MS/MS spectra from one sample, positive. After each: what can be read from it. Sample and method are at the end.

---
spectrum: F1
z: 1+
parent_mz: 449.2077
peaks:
  56.0501: 250  # C3H6N+
  61.0112: 57  # C2H5S+
  70.0655: 172  # C4H8N+
  72.0813: 36
  74.0604: 94  # C3H8NO+
  84.0446: 25
  86.0966: 132  # C5H12N+
  104.0530: 1000  # C4H10NS+
  116.0707: 509  # C5H10NO2+
  130.0865: 146  # C6H12NO2+
  141.0661: 102  # C6H9N2O2+
  157.0972: 82  # C7H13N2O2+
  159.0773: 24
  167.0820: 22
  175.1079: 132  # C7H15N2O3+
  185.0921: 461  # C8H13N2O3+
  188.0709: 120  # C11H10NO2+
  203.1025: 194  # C8H15N2O4+
  205.0985: 48
  244.1127: 28
  245.1865: 36
  247.1112: 307  # C10H19N2O3S+
  271.1107: 31
  316.1331: 188  # C13H22N3O4S+ loss of C5H11NO3
[M+H]+ of C18H32N4O7S; a weak lead is CSCCC(NC(=O)C(NC(=O)C(N)C(C)O)C(C)O)C(=O)N1CCCC1C(=O)O or something close to it. Likely class: Carboxylic acids and derivatives. Eluted at 2.6 min.
Candidates for C18H32N4O7S [M+H]+, with the chance of each: CSCCC(NC(=O)C(NC(=O)C(N)C(C)O)C(C)O)C(=O)N1CCCC1C(=O)O: 0.56; not listed: 0.44

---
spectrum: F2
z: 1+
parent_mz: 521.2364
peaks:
  68.0498: 45  # C4H6N+
  70.0656: 85  # C4H8N+
  72.0813: 21
  84.0446: 77  # C4H6NO+
  86.0603: 440  # C4H8NO+
  86.0966: 30
  101.0711: 71  # C4H9N2O+
  102.0553: 22
  120.0807: 135  # C8H10N+
  130.0500: 316  # C5H8NO3+
  143.0818: 192  # C6H11N2O2+
  146.0271: 157
  147.0766: 579  # C5H11N2O3+
  170.0444: 42  # C7H8NO4+
  171.0768: 249  # C7H11N2O3+
  177.1021: 124  # C10H13N2O+
  186.0879: 25
  187.0716: 150  # C7H11N2O4+
  188.0715: 37
  204.0981: 261  # C7H14N3O4+
  205.0970: 26
  217.0648: 96  # C16H9O+
  241.0807: 38
  245.0593: 72  # C17H9O2+
  259.0927: 49  # C10H15N2O6+
  299.1354: 28
  300.1220: 39
  317.1460: 1000  # C12H21N4O6+
  317.1837: 35
Likely formula C23H32N6O8 ([M+H]+, ion C23H33N6O8+). Eluted at 2.6 min.
Candidates for C23H32N6O8 [M+H]+, with the chance of each: NCC(=O)NC(Cc1ccccc1)C(=O)N1CC(O)CC1C(=O)NCC(=O)NC(CCC(N)=O)C(=O)O (in silico): 0.21; not listed: 0.79

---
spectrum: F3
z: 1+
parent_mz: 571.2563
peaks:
  70.0656: 1000  # C4H8N+
  72.0812: 223  # C4H10N+
  74.0603: 20
  86.0603: 30
  86.0969: 21
  112.0868: 43  # C5H10N3+
  113.1017: 21
  115.0864: 39
  116.0709: 29
  127.0867: 427  # C6H11N2O+
  129.1019: 46  # C6H13N2O+
  140.0819: 24
  155.0817: 137  # C7H11N2O2+
  157.0975: 36
  158.0930: 47  # C6H12N3O2+
  159.0770: 23
  167.0819: 70  # C8H11N2O2+
  183.1494: 58  # C10H19N2O+
  187.1082: 368  # C8H15N2O3+
  211.1452: 53  # C11H19N2O2+
  215.1136: 30
  230.1152: 104
  247.1110: 62  # C10H19N2O3S+
  255.1452: 35
  268.0930: 73  # C11H14N3O5+
  271.0306: 22
  274.1400: 61  # C11H20N3O5+
  286.1044: 43  # C11H16N3O6+
  298.1765: 42  # C14H24N3O4+
  367.1609: 34
  476.1857: 23
Likely formula C24H38N6O8S ([M+H]+, ion C24H39N6O8S+). This scan alone may not settle the call. Eluted at 2.6 min.
Candidates for C24H38N6O8S [M+H]+, with the chance of each: CSCCC(NC(=O)C1CCCN1C(=O)CNC(=O)C1CC(O)CN1C(=O)C1CCCN1C(=O)CN)C(=O)O (in silico): 0.13; not listed: 0.87

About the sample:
Organism or sample type: Bacteroides thetaiotaomicron
Mass spectrometer: Q Exactive
Strain: VPI-5482
Method: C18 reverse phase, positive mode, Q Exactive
Treatment: Pickles extract
Medium: PSB
Time: 72 h
Extract: C18 SPE, methanol-water (1:1)
Title: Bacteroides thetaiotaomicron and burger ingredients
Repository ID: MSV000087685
